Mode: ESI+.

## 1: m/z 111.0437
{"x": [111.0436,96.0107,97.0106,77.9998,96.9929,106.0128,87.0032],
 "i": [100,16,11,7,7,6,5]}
Tentative composition C6H7O2+. A better scan would help confirm this. It comes off at 41 s.

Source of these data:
Organism: Homo sapiens
Acquired on: maXis
Material: feces
Title: Danone fermentation study
Repository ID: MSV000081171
